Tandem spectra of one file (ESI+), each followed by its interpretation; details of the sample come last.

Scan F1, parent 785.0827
160.075   41 / 276.982   34 / 277.034   999 C13H9O7+ / 278.037   165 / 303.014   322 / 304.014   67 / 321.024   47 C14H9O9+ / 343.043   39 / 345.024   285 C16H9O9+ / 346.027   42 / 465.067   103
[M+H]+ of C34H24O22; a weak lead is Casuariin, O=C1OCC(O)C(C2OC(=O)c3cc(O)c(O)c(O)c3-c3c(O)c(O)c(O)c4c3C(=O)OC2C4O)OC(=O)c2cc(O)c(O)c(O)c2-c2c1cc(O)c(O)c2O or something close to it. Likely class: Tannins. tR 28 s.
Structure candidates for C34H24O22 [M+H]+, most likely first: Pedunculagin, O=C1OCC2OC(O)C3OC(=O)c4cc(O)c(O)c(O)c4-c4c(cc(O)c(O)c4O)C(=O)OC3C2OC(=O)c2cc(O)c(O)c(O)c2-c2c1cc(O)c(O)c2O (32%) | Casuariin, O=C1OCC(O)C(C2OC(=O)c3cc(O)c(O)c(O)c3-c3c(O)c(O)c(O)c4c3C(=O)OC2C4O)OC(=O)c2cc(O)c(O)c(O)c2-c2c1cc(O)c(O)c2O (16%) | O=C1OCC2OC(O)C3OC(=O)c4cc(O)c(O)c(O)c4-c4c(cc(O)c(O)c4O)C(=O)OC2C3OC(=O)c2cc(O)c(O)c(O)c2-c2c1cc(O)c(O)c2O (4%) | something else (48%)

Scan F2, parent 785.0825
277.034   999 C13H9O7+ / 278.036   180 / 303.012   349 / 304.015   61 / 345.023   239 C16H9O9+ / 346.026   54 / 465.065   51
[M+H]+ of C34H24O22; a weak lead is Casuariin, O=C1OCC(O)C(C2OC(=O)c3cc(O)c(O)c(O)c3-c3c(O)c(O)c(O)c4c3C(=O)OC2C4O)OC(=O)c2cc(O)c(O)c(O)c2-c2c1cc(O)c(O)c2O or something close to it. Likely class: Tannins. tR 33 s.
Structure candidates for C34H24O22 [M+H]+, most likely first: Pedunculagin, O=C1OCC2OC(O)C3OC(=O)c4cc(O)c(O)c(O)c4-c4c(cc(O)c(O)c4O)C(=O)OC3C2OC(=O)c2cc(O)c(O)c(O)c2-c2c1cc(O)c(O)c2O (32%) | Casuariin, O=C1OCC(O)C(C2OC(=O)c3cc(O)c(O)c(O)c3-c3c(O)c(O)c(O)c4c3C(=O)OC2C4O)OC(=O)c2cc(O)c(O)c(O)c2-c2c1cc(O)c(O)c2O (16%) | O=C1OCC2OC(O)C3OC(=O)c4cc(O)c(O)c(O)c4-c4c(cc(O)c(O)c4O)C(=O)OC2C3OC(=O)c2cc(O)c(O)c(O)c2-c2c1cc(O)c(O)c2O (4%) | something else (48%)

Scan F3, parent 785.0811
277.034   999 C13H9O7+ / 278.037   134 / 303.013   319 / 304.017   79 / 321.024   32 / 345.023   285 C16H9O9+ / 346.026   48 / 465.068   59 / 483.079   30
[M+H]+ of C34H24O22; a weak lead is Casuariin, O=C1OCC(O)C(C2OC(=O)c3cc(O)c(O)c(O)c3-c3c(O)c(O)c(O)c4c3C(=O)OC2C4O)OC(=O)c2cc(O)c(O)c(O)c2-c2c1cc(O)c(O)c2O or something close to it. Likely class: Tannins. tR 32 s.
Structure candidates for C34H24O22 [M+H]+, most likely first: Pedunculagin, O=C1OCC2OC(O)C3OC(=O)c4cc(O)c(O)c(O)c4-c4c(cc(O)c(O)c4O)C(=O)OC3C2OC(=O)c2cc(O)c(O)c(O)c2-c2c1cc(O)c(O)c2O (32%) | Casuariin, O=C1OCC(O)C(C2OC(=O)c3cc(O)c(O)c(O)c3-c3c(O)c(O)c(O)c4c3C(=O)OC2C4O)OC(=O)c2cc(O)c(O)c(O)c2-c2c1cc(O)c(O)c2O (16%) | O=C1OCC2OC(O)C3OC(=O)c4cc(O)c(O)c(O)c4-c4c(cc(O)c(O)c4O)C(=O)OC2C3OC(=O)c2cc(O)c(O)c(O)c2-c2c1cc(O)c(O)c2O (4%) | something else (48%)

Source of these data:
Source given for the study: food metagenome
Instrument: maXis
Preparation in this study: Food samples extracted following Global FoodOmics protocol; analysed by untargeted LC-MS/MS on a maXis qTOF instrument; injection volume and dilution vary.
Material: walnut
Dataset: GFOP - subsets - Qemistree
Tags: food, global foodomics
Accession: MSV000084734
